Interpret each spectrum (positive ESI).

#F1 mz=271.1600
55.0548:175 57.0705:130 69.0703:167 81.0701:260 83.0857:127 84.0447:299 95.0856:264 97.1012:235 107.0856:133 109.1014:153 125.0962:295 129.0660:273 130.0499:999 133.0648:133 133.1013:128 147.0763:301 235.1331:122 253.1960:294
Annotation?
Fragments with one fitting formula: 84.0447 C4H6NO+, 69.0703 C5H9+, 57.0705 C4H9+, 55.0548 C4H7+. No formula scored well. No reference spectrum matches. RT 0.5 min.

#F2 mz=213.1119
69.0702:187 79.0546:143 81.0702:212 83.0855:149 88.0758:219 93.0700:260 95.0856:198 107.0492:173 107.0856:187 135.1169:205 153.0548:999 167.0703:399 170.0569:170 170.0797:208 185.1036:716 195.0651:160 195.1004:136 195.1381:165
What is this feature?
Likely formula C11H16O4 ([M+H]+, ion C11H17O4+). RT 0.4 min.
Assigned peaks: 69.0702 C5H9+ loss of C6H8O4 | 79.0546 C6H7+ loss of C5H10O4 | 81.0702 C6H9+ loss of C5H8O4 | 83.0855 C6H11+ loss of C5H6O4 | 93.0700 C7H9+ loss of C4H8O4 | 95.0856 C7H11+ loss of C4H6O4 | 107.0492 C7H7O+ loss of C4H10O3 | 107.0856 C8H11+ loss of C3H6O4 | 135.1169 C10H15+ loss of CH2O4 | 153.0548 C8H9O3+ loss of C3H8O | 167.0703 C9H11O3+ loss of C2H6O | 170.0569 C8H10O4+•

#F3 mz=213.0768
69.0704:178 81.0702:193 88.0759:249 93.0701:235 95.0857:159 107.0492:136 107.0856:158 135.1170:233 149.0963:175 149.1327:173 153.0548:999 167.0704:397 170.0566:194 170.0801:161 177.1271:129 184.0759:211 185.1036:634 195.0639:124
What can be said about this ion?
Likely formula C10H12O5 ([M+H]+, ion C10H13O5+). This scan alone may not settle the call. RT 0.4 min.
Assigned peaks: 69.0704 C5H9+ loss of C5H4O5 | 81.0702 C6H9+ loss of C4H4O5 | 93.0701 C7H9+ loss of C3H4O5 | 95.0857 C7H11+ loss of C3H2O5 | 107.0492 C7H7O+ loss of C3H6O4 | 107.0856 C8H11+ loss of C2H2O5 | 153.0548 C8H9O3+ loss of C2H4O2 | 167.0704 C9H11O3+ loss of CH2O2 | 170.0566 C8H10O4+•

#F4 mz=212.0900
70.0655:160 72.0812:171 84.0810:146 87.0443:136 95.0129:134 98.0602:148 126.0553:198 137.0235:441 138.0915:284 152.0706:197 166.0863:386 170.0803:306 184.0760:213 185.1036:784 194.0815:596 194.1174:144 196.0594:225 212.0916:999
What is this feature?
Neutral losses: C2H2O to 170.0803. Fragments with one fitting formula: 95.0129 C5H3O2+, 87.0443 C4H7O2+, 84.0810 C5H10N+, 72.0812 C4H10N+, 70.0655 C4H8N+. No formula scored well. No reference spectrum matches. RT 0.6 min.

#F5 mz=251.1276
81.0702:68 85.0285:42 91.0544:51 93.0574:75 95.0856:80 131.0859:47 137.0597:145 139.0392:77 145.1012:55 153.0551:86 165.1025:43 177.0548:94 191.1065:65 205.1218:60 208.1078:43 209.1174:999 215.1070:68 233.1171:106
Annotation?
Reads as magnesium adduct ion (MgC14H17N3+). RT 0.5 min.

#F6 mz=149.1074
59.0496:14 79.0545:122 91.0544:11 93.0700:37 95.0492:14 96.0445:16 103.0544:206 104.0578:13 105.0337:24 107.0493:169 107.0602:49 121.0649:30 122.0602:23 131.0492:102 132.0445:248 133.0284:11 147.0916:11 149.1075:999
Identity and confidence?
Likely formula C9H12N2 ([M+H]+, ion C9H13N2+). RT 0.6 min.

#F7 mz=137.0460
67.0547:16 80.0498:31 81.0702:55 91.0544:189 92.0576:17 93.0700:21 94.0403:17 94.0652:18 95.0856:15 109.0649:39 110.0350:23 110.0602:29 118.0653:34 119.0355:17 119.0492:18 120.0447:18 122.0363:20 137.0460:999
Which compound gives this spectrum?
Likely formula C5H4N4O ([M+H]+, ion C5H5N4O+). RT 0.6 min.

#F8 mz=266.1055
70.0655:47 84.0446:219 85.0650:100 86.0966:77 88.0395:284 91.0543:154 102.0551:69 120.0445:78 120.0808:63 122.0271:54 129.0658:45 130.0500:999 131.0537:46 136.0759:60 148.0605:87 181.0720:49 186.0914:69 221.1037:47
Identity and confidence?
Tentative formulas, best first: C10H20NO5S+, score 0.56. If right, neutral C10H19NO5S, [M+H]+. If C10H20NO5S+: assigned ions: 148.0605 C5H10NO4+, 136.0759 C8H10NO+, 130.0500 C5H8NO3+, 122.0271 C3H8NO2S+, 120.0808 C8H10N+, 120.0445 C7H6NO+, 102.0551 C4H8NO2+, 91.0543 C7H7+, 88.0395 C3H6NO2+, 86.0966 C5H12N+, 85.0650 C5H9O+, 84.0446 C4H6NO+, 70.0655 C4H8N+. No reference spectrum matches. RT 0.6 min.

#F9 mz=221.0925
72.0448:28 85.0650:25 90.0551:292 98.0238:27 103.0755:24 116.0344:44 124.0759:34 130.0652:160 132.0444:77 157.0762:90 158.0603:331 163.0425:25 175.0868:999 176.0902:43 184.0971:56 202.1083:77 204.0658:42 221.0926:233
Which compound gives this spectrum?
Tentatively Oxindolylalanine, NC(CC1C(=O)Nc2ccccc21)C(=O)O (C11H12N2O3, [M+H]+). RT 0.6 min.
Candidates for C11H12N2O3 [M+H]+, with the chance of each: Oxindolylalanine, NC(CC1C(=O)Nc2ccccc21)C(=O)O, p=0.56 | 2-(3-amino-2-oxo-3,4-dihydro-1H-quinolin-4-yl)acetic acid, NC1C(=O)Nc2ccccc2C1CC(=O)O, p=0.04 | 2-amino-3-(3-hydroxyindol-3-yl)propanoic acid, NC(CC1(O)C=Nc2ccccc21)C(=O)O, p=0.04 | O=C(O)C1CC2(O)c3ccccc3NC2N1, p=0.04 | other, p=0.32
Assigned peaks: 90.0551 C3H8NO2+ loss of C8H5NO | 116.0344 C4H6NO3+ loss of C7H7N | 130.0652 C9H8N+ loss of C2H5NO3 | 132.0444 C8H6NO+ loss of C3H7NO2 | 157.0762 C10H9N2+ loss of CH2O2 + H2O | 158.0603 C10H8NO+ loss of CH5NO2 | 175.0868 C10H11N2O+ loss of CH2O2 | 204.0658 C11H10NO3+ loss of NH3 | 221.0926 C11H13N2O3+ (precursor)

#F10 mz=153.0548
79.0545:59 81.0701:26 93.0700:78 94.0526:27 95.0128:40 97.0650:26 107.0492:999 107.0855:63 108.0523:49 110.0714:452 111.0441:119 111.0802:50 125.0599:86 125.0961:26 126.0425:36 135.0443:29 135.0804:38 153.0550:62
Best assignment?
Likely formula C8H8O3 ([M+H]+, ion C8H9O3+). RT 0.4 min.
Candidates for C8H8O3 [M+H]+, with the chance of each: 4-hydroxyphenylacetic acid, O=C(O)Cc1ccc(O)cc1, p=0.06 | 3-Hydroxyphenylacetic acid, O=C(O)Cc1cccc(O)c1, p=0.06 | 2,4'-dihydroxyacetophenone, O=C(CO)c1ccc(O)cc1, p=0.04 | other, p=0.84
Assigned peaks: 79.0545 C6H7+ loss of C2H2O3 | 107.0492 C7H7O+ loss of CH2O2 | 111.0441 C6H7O2+ loss of C2H2O | 125.0599 C7H9O2+ loss of CO | 153.0550 C8H9O3+ (precursor)

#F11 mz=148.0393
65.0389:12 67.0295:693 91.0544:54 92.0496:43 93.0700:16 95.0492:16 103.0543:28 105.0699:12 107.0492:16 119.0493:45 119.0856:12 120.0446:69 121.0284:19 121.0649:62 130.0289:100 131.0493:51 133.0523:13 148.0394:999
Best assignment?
Composition C8H6NO2+; not identified further. RT 0.4 min.

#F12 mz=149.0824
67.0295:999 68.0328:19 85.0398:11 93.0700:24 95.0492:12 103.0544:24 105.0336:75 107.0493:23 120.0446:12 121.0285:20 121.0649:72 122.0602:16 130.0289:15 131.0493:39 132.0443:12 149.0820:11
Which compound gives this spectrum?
Ion formula probably C7H9N4+. Another ion of the same compound would help confirm this. RT 0.4 min.
Assigned peaks: 67.0295 C3H3N2+ loss of C4H6N2 | 149.0820 C7H9N4+ (precursor)

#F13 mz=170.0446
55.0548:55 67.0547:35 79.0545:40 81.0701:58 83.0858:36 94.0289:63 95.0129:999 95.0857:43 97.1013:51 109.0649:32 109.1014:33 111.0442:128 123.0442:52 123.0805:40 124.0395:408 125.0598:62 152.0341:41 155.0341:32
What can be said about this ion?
[M+H]+ of C7H7NO4; probably N-(2-furoyl)glycine, O=C(O)CNC(=O)c1ccco1 or a near isomer. RT 0.4 min.
Candidates for C7H7NO4 [M+H]+, with the chance of each: N-(2-furoyl)glycine, O=C(O)CNC(=O)c1ccco1, p=0.41 | other, p=0.59
Assigned peaks: 55.0548 C4H7+ loss of C3HNO4 | 94.0289 C5H4NO+ loss of C2H4O3 | 95.0129 C5H3O2+ loss of C2H5NO2 | 111.0442 C6H7O2+ loss of CHNO2 | 124.0395 C6H6NO2+ loss of CH2O2 | 152.0341 C7H6NO3+ loss of H2O

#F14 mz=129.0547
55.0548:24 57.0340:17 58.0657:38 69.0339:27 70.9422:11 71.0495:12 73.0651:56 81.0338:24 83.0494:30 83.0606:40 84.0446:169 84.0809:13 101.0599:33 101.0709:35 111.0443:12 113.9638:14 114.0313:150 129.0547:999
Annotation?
Likely formula C6H8O3 ([M+H]+, ion C6H9O3+). RT 0.5 min.
Candidates for C6H8O3 [M+H]+, with the chance of each: 4-methoxy-3-methyl-2H-furan-5-one, COC1=C(C)COC1=O, p=0.12 | 2-hydroxy-3-methoxycyclopent-2-en-1-one, COC1=C(O)C(=O)CC1, p=0.11 | COC1=C(C)OCC1=O (in silico), p=0.06 | other, p=0.71
Assigned peaks: 55.0548 C4H7+ loss of C2H2O3 | 57.0340 C3H5O+ loss of C3H4O2 | 69.0339 C4H5O+ loss of C2H4O2 | 71.0495 C4H7O+ loss of C2H2O2 | 73.0651 C4H9O+ loss of C2O2 | 81.0338 C5H5O+ loss of CH4O2 | 83.0494 C5H7O+ loss of CH2O2 | 101.0599 C5H9O2+ loss of CO | 111.0443 C6H7O2+ loss of H2O | 129.0547 C6H9O3+ (precursor)

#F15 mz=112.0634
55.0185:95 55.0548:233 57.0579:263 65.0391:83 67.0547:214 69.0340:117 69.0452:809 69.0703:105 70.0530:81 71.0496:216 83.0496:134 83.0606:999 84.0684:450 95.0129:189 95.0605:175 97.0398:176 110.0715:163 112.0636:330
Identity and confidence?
Neutral losses: CO to 84.0684. Fragments with one fitting formula: 97.0398 C4H5N2O+, 95.0605 C5H7N2+, 83.0606 C4H7N2+, 83.0496 C5H7O+, 71.0496 C4H7O+, 69.0452 C3H5N2+, 69.0340 C4H5O+, 67.0547 C5H7+, 65.0391 C5H5+, 55.0548 C4H7+, 55.0185 C3H3O+. No formula scored well. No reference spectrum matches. RT 0.5 min.

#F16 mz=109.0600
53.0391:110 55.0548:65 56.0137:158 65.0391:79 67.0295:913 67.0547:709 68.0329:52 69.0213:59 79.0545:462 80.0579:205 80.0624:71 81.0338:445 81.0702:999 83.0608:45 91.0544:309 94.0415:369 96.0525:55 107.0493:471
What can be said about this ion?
No formula scored well. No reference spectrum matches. RT 0.5 min.

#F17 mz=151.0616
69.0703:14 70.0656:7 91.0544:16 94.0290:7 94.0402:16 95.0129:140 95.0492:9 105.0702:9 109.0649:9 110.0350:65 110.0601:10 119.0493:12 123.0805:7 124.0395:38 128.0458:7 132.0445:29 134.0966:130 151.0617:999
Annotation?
Ion formula probably C6H7N4O+. RT 0.5 min.

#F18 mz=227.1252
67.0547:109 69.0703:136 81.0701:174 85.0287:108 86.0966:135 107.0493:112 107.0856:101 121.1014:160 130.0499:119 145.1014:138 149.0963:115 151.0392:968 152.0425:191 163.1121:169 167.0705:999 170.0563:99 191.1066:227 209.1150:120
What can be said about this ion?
Neutral losses: H2O to 209.1150. Fragments with one fitting formula: 86.0966 C5H12N+, 69.0703 C5H9+. No formula scored well. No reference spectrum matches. RT 0.5 min.

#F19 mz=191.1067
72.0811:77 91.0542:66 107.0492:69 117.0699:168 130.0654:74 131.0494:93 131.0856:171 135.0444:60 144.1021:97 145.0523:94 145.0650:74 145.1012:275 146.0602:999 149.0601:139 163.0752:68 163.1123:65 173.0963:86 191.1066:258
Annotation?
Composition C12H15O2+; not identified further. RT 0.5 min.

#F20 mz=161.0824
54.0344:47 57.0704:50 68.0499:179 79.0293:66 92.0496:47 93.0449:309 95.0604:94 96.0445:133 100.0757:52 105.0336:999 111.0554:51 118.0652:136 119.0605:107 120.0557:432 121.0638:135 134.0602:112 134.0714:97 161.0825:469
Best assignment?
Ion formula probably C8H9N4+. RT 0.4 min.

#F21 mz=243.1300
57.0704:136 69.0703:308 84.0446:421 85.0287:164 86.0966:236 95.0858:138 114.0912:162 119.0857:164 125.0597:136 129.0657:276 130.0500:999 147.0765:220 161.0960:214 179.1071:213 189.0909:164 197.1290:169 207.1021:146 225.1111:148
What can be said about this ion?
Fragments with one fitting formula: 147.0765 C5H11N2O3+, 86.0966 C5H12N+, 69.0703 C5H9+. No formula scored well. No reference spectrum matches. RT 0.5 min.

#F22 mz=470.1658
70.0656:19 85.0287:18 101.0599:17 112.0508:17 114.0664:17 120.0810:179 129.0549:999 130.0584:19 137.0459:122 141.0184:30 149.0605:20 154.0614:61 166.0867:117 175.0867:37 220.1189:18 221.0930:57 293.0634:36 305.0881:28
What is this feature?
Ion formula probably C21H28NO11+. RT 0.6 min.
Assigned peaks: 120.0810 C8H10N+ | 129.0549 C6H9O3+ | 166.0867 C9H12NO2+

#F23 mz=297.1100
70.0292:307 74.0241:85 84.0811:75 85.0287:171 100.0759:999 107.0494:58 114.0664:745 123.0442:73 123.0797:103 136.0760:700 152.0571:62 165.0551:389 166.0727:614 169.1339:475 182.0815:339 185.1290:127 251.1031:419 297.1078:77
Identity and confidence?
Likely formula C13H16N2O6 ([M+H]+, ion C13H17N2O6+). This scan alone may not settle the call. RT 0.6 min.
Candidates for C13H16N2O6 [M+H]+, with the chance of each: NC(CC(=O)NC(Cc1ccc(O)cc1)C(=O)O)C(=O)O, p=0.43 | Aspartyltyrosine, NC(CC(=O)O)C(=O)NC(Cc1ccc(O)cc1)C(=O)O, p=0.06 | other, p=0.51
Assigned peaks: 70.0292 C3H4NO+ | 74.0241 C2H4NO2+ | 84.0811 C5H10N+ | 85.0287 C4H5O2+ | 100.0759 C5H10NO+ loss of C8H7NO5 | 107.0494 C7H7O+ loss of C6H10N2O5 | 123.0442 C7H7O2+ loss of C6H10N2O4 | 123.0797 C8H11O+ loss of C5H6N2O5 | 136.0760 C8H10NO+ loss of C5H7NO5 | 165.0551 C9H9O3+ loss of C4H8N2O3 | 182.0815 C9H12NO3+ loss of C4H5NO3 | 251.1031 C12H15N2O4+ loss of CH2O2 | 297.1078 C13H17N2O6+ (precursor)

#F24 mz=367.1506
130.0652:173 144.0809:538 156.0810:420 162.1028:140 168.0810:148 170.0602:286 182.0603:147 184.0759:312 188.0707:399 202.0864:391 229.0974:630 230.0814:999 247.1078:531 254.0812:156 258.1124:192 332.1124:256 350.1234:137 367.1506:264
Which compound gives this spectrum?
Neutral losses: NH3 to 350.1234, H2O + NH3 to 332.1124. Tentative formulas, best first: C17H23N2O7+, score 0.91. If right, neutral C17H22N2O7, [M+H]+. If C17H23N2O7+: fragments: 350.1234 C17H20NO7+, 332.1124 C17H18NO6+, 258.1124 C15H16NO3+, 254.0812 C15H12NO3+, 247.1078 C13H15N2O3+, 230.0814 C13H12NO3+, 229.0974 C13H13N2O2+, 202.0864 C12H12NO2+, 188.0707 C11H10NO2+, 184.0759 C12H10NO+, 182.0603 C12H8NO+, 170.0602 C11H8NO+, 168.0810 C12H10N+, 156.0810 C11H10N+, 144.0809 C10H10N+, 130.0652 C9H8N+. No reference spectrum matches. RT 0.6 min.

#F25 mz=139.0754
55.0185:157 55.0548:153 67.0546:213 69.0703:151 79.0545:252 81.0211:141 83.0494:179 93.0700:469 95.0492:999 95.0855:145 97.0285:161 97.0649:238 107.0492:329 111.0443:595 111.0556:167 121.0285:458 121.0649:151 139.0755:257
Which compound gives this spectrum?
Likely formula C8H10O2 ([M+H]+, ion C8H11O2+). RT 0.4 min.
Assigned peaks: 55.0185 C3H3O+ loss of C5H8O | 55.0548 C4H7+ loss of C4H4O2 | 67.0546 C5H7+ loss of C3H4O2 | 69.0703 C5H9+ loss of C3H2O2 | 79.0545 C6H7+ loss of C2H4O2 | 83.0494 C5H7O+ loss of C3H4O | 93.0700 C7H9+ loss of CH2O2 | 95.0492 C6H7O+ loss of C2H4O | 95.0855 C7H11+ loss of CO2 | 97.0285 C5H5O2+ loss of C3H6 | 97.0649 C6H9O+ loss of C2H2O | 107.0492 C7H7O+ loss of CH4O | 111.0443 C6H7O2+ loss of C2H4 | 121.0649 C8H9O+ loss of H2O | 139.0755 C8H11O2+ (precursor)

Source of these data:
Source: Homo sapiens
Mass spectrometer: Q Exactive
Sample: extract: methanol; method: C18 positive ESI, Q Exactive; material: urine; clinical group: healthy
Dataset: Amerindians UrbanizationGradient
Accession: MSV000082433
